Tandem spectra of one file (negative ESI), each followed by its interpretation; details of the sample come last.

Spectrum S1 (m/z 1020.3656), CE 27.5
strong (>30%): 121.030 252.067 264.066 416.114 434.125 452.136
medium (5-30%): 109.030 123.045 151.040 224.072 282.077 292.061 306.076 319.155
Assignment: Fragments with one fitting formula: 151.040 C8H7O3-, 123.045 C7H7O2-, 109.030 C6H5O2-.

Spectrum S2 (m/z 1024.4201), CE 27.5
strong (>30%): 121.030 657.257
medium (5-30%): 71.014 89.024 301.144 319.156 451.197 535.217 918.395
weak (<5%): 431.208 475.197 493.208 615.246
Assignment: Tentatively CCCCCC(=O)NC(c1ccccc1)C(O)C(=O)OC1CC2(O)C(OC(=O)c3ccccc3)C3C4(OC(C)=O)COC4CC(OC4OCC(O)C(O)C4O)C3(C)C(=O)C(OC(C)=O)C(=C1C)C2(C)C or a related isomer (C51H65NO18, [M+HCOO]-). Estimated probability 0.52.
Fragment ions: 71.014 = C3H3O2-; 89.024 = C3H5O3-; 121.030 = C7H5O2-; 301.144 = C18H21O4-; 319.156 = C18H23O5-; 431.208 = C24H31O7-; 451.197 = C23H31O9-; 475.197 = C25H31O9-; 615.246 = C32H39O12-; 657.257 = C34H41O13-; 918.395 = C49H60NO16-
Ranked candidates for C51H65NO18 [M+HCOO]-: CCCCCC(=O)NC(c1ccccc1)C(O)C(=O)OC1CC2(O)C(OC(=O)c3ccccc3)C3C4(OC(C)=O)COC4CC(OC4OCC(O)C(O)C4O)C3(C)C(=O)C(OC(C)=O)C(=C1C)C2(C)C (18%); none of these (82%)

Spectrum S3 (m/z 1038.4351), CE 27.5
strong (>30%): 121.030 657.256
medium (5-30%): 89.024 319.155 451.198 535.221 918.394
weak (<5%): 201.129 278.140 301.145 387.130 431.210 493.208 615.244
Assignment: Likely formula C52H67NO18 ([M+HCOO]-, ion C53H68NO20-). Likely class: Prenol lipids. Estimated probability 0.75.
Fragment ions: 89.024 = C3H5O3-; 121.030 = C7H5O2-; 301.145 = C18H21O4-; 319.155 = C18H23O5-; 451.198 = C23H31O9-; 615.244 = C32H39O12-; 657.256 = C34H41O13-; 918.394 = C49H60NO16-
Ranked candidates: CCCCCC(=O)NC(c1ccccc1)C(O)C(=O)OC1CC2(O)C(OC(=O)c3ccccc3)C3C4(OC(C)=O)COC4CC(OC4OCC(O)C(O)C4O)C3(C)C(=O)C(OC(C)=O)C(=C1C)C2(C)C as [M+CH3COO]- (15%); CC(=O)OC12COC1CC(OC(=O)C(C)(CO)CO)C1(C)C(=O)C(OC(=O)C(C)(CO)CO)C3=C(C)C(OC(=O)C(O)C(NC(=O)OC(C)(C)C)c4ccccc4)CC(O)(C(OC(=O)c4ccccc4)C21)C3(C)C as [M-H]- (5%); CCCCCC(=O)N(C)C(c1ccccc1)C(O)C(=O)OC1CC2(O)C(OC(=O)c3ccccc3)C3C4(OC(C)=O)COC4CC(OC4OCC(O)C(O)C4O)C3(C)C(=O)C(OC(C)=O)C(=C1C)C2(C)C as [M+HCOO]- (5%); CCC(C)CCC(=O)NC(c1ccccc1)C(O)C(=O)OC1CC2(O)C(OC(=O)c3ccccc3)C3C4(OC(C)=O)COC4CC(OC4OCC(O)C(O)C4O)C3(C)C(=O)C(OC(C)=O)C(=C1C)C2(C)C as [M+HCOO]- (in silico) (5%); none of these (70%)

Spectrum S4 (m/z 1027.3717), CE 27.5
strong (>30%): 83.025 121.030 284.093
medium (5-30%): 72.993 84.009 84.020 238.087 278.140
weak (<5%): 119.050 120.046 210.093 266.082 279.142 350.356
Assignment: Fragments with one fitting formula: 84.009 C3H2NO2-, 83.025 C3H3N2O-, 72.993 C2HO3-.

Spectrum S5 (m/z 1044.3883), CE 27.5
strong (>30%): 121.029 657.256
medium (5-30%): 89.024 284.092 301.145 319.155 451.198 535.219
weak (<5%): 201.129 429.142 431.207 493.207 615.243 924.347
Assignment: Ion formula probably C54H62NO20-. Estimated probability 0.62.
Fragment ions: 89.024 = C3H5O3-; 121.029 = C7H5O2-; 284.092 = C16H14NO4-; 301.145 = C18H21O4-; 319.155 = C18H23O5-; 451.198 = C23H31O9-; 657.256 = C34H41O13-
Ranked candidates for C52H59NO18 [M+CH3COO]-: 7-Xylosyltaxol, CC(=O)OC1C(=O)C2(C)C(OC3OCC(O)C(O)C3O)CC3OCC3(OC(C)=O)C2C(OC(=O)c2ccccc2)C2(O)CC(OC(=O)C(O)C(NC(=O)c3ccccc3)c3ccccc3)C(C)=C1C2(C)C (10%); none of these (90%)

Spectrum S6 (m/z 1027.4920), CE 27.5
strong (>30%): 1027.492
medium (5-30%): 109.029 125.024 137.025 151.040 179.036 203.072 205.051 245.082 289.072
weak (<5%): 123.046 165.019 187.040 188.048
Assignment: Fragments with one fitting formula: 165.019 C8H5O4-, 125.024 C6H5O3-, 123.046 C7H7O2-, 109.029 C6H5O2-.

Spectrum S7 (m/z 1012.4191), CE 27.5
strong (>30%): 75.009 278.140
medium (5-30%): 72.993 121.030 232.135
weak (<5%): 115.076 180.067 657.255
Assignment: Fragments with one fitting formula: 75.009 C2H3O3-, 72.993 C2HO3-.

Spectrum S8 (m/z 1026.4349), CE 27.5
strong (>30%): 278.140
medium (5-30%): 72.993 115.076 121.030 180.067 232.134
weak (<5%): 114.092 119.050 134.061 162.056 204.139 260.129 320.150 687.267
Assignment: Fragments with one fitting formula: 115.076 C6H11O2-, 72.993 C2HO3-.

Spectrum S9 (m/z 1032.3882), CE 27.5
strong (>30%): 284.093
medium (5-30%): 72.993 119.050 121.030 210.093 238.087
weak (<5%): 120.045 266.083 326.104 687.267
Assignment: Likely formula C52H61NO18 ([M+HCOO]-, ion C53H62NO20-). Likely class: Prenol lipids. Estimated probability 0.80.
Fragment ions: 72.993 = C2HO3-; 119.050 = C8H7O-; 120.045 = C7H6NO-; 121.030 = C7H5O2-; 210.093 = C14H12NO-; 238.087 = C15H12NO2-; 266.083 = C16H12NO3-; 284.093 = C16H14NO4-

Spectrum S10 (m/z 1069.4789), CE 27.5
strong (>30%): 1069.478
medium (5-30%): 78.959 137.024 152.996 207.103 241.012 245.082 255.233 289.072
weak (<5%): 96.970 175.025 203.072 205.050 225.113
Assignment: Not annotated.

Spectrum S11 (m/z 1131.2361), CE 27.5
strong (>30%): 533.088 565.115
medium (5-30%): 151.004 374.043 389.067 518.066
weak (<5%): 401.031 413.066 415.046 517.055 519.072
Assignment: Ion formula probably C64H43O20-. Some main peaks are unassigned, so the spectrum may be mixed.

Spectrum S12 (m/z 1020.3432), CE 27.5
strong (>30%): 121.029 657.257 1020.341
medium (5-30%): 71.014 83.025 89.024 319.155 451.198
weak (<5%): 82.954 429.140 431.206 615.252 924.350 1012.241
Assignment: Tentatively CC(=O)OC1C(=O)C2(C)C(OC(=O)OCCC(O)CO)CC3OCC3(OC(C)=O)C2C(OC(=O)c2ccccc2)C2(O)CC(OC(=O)C(O)C(NC(=O)c3ccccc3)c3ccccc3)C(C)=C1C2(C)C or a related isomer (C52H59NO18, [M+Cl]-). Estimated probability 0.51.
Fragment ions: 71.014 = C3H3O2-; 82.954 = ClO3-; 89.024 = C3H5O3-; 121.029 = C7H5O2-; 319.155 = C18H23O5-; 451.198 = C23H31O9-; 657.257 = C34H41O13-; 1020.341 = precursor
Ranked candidates for C52H59NO18 [M+Cl]-: 7-Xylosyltaxol, CC(=O)OC1C(=O)C2(C)C(OC3OCC(O)C(O)C3O)CC3OCC3(OC(C)=O)C2C(OC(=O)c2ccccc2)C2(O)CC(OC(=O)C(O)C(NC(=O)c3ccccc3)c3ccccc3)C(C)=C1C2(C)C (30%); CC(=O)OC1C(=O)C2(C)C(OC(=O)OCCC(O)CO)CC3OCC3(OC(C)=O)C2C(OC(=O)c2ccccc2)C2(O)CC(OC(=O)C(O)C(NC(=O)c3ccccc3)c3ccccc3)C(C)=C1C2(C)C (22%); CC(=O)OC1C(=O)C2(C)C(O)CC3OCC3(OC(C)=O)C2C(OC(=O)c2ccccc2)C2(O)CC(OC(=O)C(OC(=O)OCCC(O)CO)C(NC(=O)c3ccccc3)c3ccccc3)C(C)=C1C2(C)C (8%); none of these (40%)

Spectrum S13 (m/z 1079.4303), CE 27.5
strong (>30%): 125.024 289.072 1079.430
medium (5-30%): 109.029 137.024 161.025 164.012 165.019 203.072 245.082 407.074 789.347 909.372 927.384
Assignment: Fragments with one fitting formula: 125.024 C6H5O3-, 109.029 C6H5O2-.

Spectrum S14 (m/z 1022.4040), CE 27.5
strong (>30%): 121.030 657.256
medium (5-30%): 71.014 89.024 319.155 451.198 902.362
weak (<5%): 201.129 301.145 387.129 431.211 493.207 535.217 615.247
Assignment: Ion formula probably C52H64NO20-. Estimated probability 0.62.
Fragment ions: 71.014 = C3H3O2-; 89.024 = C3H5O3-; 121.030 = C7H5O2-; 301.145 = C18H21O4-; 319.155 = C18H23O5-; 451.198 = C23H31O9-; 657.256 = C34H41O13-; 902.362 = C48H56NO16-
Ranked candidates for C50H61NO18 [M+CH3COO]-: CC=C(C)C(=O)NC(c1ccccc1)C(O)C(=O)OC1CC2(O)C(OC(=O)c3ccccc3)C3C4(OC(C)=O)COC4CC(OC4OCC(O)C(O)C4O)C3(C)C(=O)C(OC(C)=O)C(=C1C)C2(C)C (30%); none of these (70%)

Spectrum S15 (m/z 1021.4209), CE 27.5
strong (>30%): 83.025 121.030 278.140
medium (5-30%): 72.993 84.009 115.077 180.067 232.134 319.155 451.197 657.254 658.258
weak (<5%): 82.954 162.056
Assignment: Fragments with one fitting formula: 115.077 C6H11O2-, 84.009 C3H2NO2-, 83.025 C3H3N2O-, 72.993 C2HO3-.

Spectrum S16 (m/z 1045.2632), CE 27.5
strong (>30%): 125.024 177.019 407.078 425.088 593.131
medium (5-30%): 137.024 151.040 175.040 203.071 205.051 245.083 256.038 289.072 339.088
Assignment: Fragments with one fitting formula: 137.024 C7H5O3-, 125.024 C6H5O3-.

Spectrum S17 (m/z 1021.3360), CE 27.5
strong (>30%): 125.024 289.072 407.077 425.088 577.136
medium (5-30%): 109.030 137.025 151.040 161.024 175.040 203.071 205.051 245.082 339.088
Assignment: Fragments with one fitting formula: 125.024 C6H5O3-, 109.030 C6H5O2-.

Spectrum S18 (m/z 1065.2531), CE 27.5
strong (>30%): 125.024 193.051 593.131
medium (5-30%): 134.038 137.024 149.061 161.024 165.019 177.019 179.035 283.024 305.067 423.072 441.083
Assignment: Fragments with one fitting formula: 125.024 C6H5O3-.

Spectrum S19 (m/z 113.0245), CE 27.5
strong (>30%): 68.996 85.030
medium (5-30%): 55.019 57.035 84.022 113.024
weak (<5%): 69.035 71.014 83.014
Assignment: Likely formula C5H6O3 ([M-H]-, ion C5H5O3-).

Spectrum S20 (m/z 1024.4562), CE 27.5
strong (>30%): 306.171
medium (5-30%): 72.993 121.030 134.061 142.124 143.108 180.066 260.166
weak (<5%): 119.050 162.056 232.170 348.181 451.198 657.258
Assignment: Fragments with one fitting formula: 143.108 C8H15O2-, 142.124 C8H16NO-, 72.993 C2HO3-.

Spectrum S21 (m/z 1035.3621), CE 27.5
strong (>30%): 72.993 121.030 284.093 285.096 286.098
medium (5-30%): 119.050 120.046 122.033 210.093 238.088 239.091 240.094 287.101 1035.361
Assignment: Fragments with one fitting formula: 119.050 C8H7O-, 72.993 C2HO3-.

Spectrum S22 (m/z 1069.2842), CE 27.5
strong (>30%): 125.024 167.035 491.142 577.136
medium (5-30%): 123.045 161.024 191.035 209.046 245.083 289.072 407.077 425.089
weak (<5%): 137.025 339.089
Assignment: Fragments with one fitting formula: 125.024 C6H5O3-, 123.045 C7H7O2-.

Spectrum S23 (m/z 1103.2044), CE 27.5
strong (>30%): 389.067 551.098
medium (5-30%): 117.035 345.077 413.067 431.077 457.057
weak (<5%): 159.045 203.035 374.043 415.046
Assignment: The ion is C62H39O20-. Estimated probability 0.97.
Fragment ions: 117.035 = C8H5O-; 345.077 = C21H13O5-; 389.067 = C22H13O7-; 413.067 = C24H13O7-; 431.077 = C24H15O8-; 457.057 = C25H13O9-

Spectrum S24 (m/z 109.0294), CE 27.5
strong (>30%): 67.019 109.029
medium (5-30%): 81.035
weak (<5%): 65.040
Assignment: Tentatively Resorcinol, Oc1cccc(O)c1 (C6H6O2, [M-H]-). Estimated probability 0.68.
Fragment ions: 67.019 = C4H3O-; 81.035 = C5H5O-; 109.029 = precursor
Ranked candidates for C6H6O2 [M-H]-: Resorcinol, Oc1cccc(O)c1 (68%); (5-methylidenefuran-2-ylidene)methanolate, C=c1ccc(=CO)o1 (9%); 5-ethenylfuran-2-ol, C=Cc1ccc(O)o1 (4%); 1-(furan-2-yl)ethenol, C=C(O)c1ccco1 (4%); none of these (15%)

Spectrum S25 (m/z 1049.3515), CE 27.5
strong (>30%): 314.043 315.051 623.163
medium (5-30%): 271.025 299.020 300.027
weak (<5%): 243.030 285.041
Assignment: Ion formula probably C49H61O25-. Estimated probability 0.57.
Fragment ions: 300.027 = C15H8O7-•; 314.043 = C16H10O7-•; 315.051 = C16H11O7-; 623.163 = C28H31O16-

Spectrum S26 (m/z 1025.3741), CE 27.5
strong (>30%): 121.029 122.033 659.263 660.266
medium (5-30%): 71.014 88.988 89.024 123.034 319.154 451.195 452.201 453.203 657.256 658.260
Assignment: Fragments with one fitting formula: 89.024 C3H5O3-, 71.014 C3H3O2-.

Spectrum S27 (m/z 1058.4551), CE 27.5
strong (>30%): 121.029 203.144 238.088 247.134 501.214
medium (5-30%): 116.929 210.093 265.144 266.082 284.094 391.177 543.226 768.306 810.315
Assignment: No annotation.

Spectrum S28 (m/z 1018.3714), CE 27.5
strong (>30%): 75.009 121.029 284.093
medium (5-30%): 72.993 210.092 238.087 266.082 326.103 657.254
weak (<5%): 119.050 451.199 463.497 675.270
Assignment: Ion formula probably C52H60NO20-. Estimated probability 0.79.
Fragment ions: 72.993 = C2HO3-; 75.009 = C2H3O3-; 121.029 = C7H5O2-; 210.092 = C14H12NO-; 238.087 = C15H12NO2-; 266.082 = C16H12NO3-; 284.093 = C16H14NO4-; 326.103 = C18H16NO5-; 657.254 = C34H41O13-
Ranked candidates for C50H57NO18 [M+CH3COO]-: CC(=O)OC12COC1CC(OC(=O)C(O)C(O)C(O)CO)C1(C)C(=O)C(O)C3=C(C)C(OC(=O)C(O)C(NC(=O)c4ccccc4)c4ccccc4)CC(O)(C(OC(=O)c4ccccc4)C21)C3(C)C (17%); none of these (83%)

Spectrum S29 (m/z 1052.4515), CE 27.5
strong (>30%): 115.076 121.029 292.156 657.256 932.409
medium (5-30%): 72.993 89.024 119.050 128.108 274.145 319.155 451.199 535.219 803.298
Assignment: Fragments with one fitting formula: 128.108 C7H14NO-, 119.050 C8H7O-, 115.076 C6H11O2-, 89.024 C3H5O3-, 72.993 C2HO3-.

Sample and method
Source given for the study: Taxus wallichiana var. chinensis
Acquired on: Q Exactive
Data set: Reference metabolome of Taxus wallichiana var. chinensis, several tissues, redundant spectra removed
